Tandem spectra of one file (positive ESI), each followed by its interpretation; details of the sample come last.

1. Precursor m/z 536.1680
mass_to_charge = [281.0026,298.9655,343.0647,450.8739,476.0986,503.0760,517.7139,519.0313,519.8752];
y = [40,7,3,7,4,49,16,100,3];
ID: Reads as siloxane background ion. A better scan would help confirm this. (p = 0.92). Elutes at 0.1 min.

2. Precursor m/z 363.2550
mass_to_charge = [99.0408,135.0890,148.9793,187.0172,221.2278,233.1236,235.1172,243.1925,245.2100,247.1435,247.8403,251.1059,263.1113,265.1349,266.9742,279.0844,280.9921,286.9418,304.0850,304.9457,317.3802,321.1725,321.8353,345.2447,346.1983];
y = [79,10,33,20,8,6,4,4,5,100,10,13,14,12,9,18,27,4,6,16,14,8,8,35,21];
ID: Best ion formula, uncertain: C22H35O4+. A better scan would help confirm this. Much of the strong signal is not assigned to this ion. Elutes at 0.9 min.

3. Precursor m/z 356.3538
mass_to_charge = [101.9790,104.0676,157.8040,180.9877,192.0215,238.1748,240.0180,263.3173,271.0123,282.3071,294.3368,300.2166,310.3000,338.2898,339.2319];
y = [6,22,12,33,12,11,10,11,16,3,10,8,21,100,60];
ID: Best ion formula, uncertain: C22H46NO2+. Much of the strong signal is not assigned to this ion. Elutes at 1.1 min.

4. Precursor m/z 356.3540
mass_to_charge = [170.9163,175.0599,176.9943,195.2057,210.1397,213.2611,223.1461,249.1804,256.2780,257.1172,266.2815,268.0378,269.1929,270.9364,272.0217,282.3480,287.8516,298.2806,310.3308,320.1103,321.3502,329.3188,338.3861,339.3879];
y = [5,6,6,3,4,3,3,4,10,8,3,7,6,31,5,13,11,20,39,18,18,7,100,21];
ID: Best ion formula, uncertain: C22H46NO2+. Much of the strong signal is not assigned to this ion. Elutes at 0.0 min.

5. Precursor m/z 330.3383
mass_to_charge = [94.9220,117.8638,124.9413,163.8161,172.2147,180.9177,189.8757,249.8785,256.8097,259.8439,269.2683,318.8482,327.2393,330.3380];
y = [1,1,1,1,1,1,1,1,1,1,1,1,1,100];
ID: The ion is C20H44NO2+. A better scan would help confirm this. Elutes at 0.9 min.

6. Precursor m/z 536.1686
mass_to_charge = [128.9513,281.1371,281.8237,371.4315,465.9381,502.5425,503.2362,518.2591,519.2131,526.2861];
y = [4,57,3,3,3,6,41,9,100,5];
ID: Reads as siloxane background ion. A better scan would help confirm this. (p = 0.87). Elutes at 0.9 min.

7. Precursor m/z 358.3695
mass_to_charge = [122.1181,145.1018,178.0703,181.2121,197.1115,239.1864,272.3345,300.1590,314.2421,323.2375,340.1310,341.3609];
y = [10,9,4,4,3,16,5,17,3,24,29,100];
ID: Best ion formula, uncertain: C22H48NO2+. Much of the strong signal is not assigned to this ion. Elutes at 0.1 min.

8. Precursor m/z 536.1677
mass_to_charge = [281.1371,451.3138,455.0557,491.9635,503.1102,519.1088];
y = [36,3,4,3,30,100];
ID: Reads as siloxane background ion. A better scan would help confirm this. (p = 0.93). Elutes at 0.5 min.

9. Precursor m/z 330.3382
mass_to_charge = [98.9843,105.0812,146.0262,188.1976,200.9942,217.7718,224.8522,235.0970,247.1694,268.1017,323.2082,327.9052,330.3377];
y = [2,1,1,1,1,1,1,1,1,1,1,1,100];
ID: Best ion formula, uncertain: C20H44NO2+. A better scan would help confirm this. Elutes at 0.2 min.

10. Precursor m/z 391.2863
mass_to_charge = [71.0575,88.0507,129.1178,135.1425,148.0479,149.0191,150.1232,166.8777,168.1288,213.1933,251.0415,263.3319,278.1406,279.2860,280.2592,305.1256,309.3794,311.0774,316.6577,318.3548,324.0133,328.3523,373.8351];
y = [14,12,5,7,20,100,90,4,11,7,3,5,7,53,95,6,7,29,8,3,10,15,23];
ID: Best ion formula, uncertain: C24H39O4+. A better scan would help confirm this. Much of the strong signal is not assigned to this ion. Elutes at 0.9 min.

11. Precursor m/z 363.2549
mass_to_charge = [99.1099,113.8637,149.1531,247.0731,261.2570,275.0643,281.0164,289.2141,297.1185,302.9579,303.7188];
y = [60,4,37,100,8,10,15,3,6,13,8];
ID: Best ion formula, uncertain: C22H35O4+. A better scan would help confirm this. Much of the strong signal is not assigned to this ion. Elutes at 0.2 min.

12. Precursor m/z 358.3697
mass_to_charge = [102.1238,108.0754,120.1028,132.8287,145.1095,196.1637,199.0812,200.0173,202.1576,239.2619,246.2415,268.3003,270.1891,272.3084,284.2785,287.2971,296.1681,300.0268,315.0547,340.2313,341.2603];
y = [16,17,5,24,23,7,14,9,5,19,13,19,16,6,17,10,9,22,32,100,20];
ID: Best ion formula, uncertain: C22H48NO2+. Much of the strong signal is not assigned to this ion. Elutes at 0.8 min.

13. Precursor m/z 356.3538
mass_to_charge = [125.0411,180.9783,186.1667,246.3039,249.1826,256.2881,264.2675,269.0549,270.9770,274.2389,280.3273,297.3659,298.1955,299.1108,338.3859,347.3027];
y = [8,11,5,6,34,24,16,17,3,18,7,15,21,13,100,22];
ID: The ion is C22H46NO2+. Much of the strong signal is not assigned to this ion. Elutes at 0.4 min.

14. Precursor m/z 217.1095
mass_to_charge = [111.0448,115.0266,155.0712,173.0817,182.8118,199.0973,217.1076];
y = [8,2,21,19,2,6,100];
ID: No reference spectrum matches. No confident formula. Fragments with one fitting formula: 173.0817 C8H13O4+, 155.0712 C8H11O3+, 111.0448 C6H7O2+. Elutes at 0.6 min.

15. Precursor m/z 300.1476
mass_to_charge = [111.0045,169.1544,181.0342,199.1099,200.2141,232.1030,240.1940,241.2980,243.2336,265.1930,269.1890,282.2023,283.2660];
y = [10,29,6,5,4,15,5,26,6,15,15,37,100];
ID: Best ion formula, uncertain: C14H23ClN3O2+. A better scan would help confirm this. Much of the strong signal is not assigned to this ion. Elutes at 0.6 min.

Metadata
Source: Homo sapiens
MS platform: LTQ Orbitrap Velos
Material: cells
Time: 48 h
Strain: HEK293T
Data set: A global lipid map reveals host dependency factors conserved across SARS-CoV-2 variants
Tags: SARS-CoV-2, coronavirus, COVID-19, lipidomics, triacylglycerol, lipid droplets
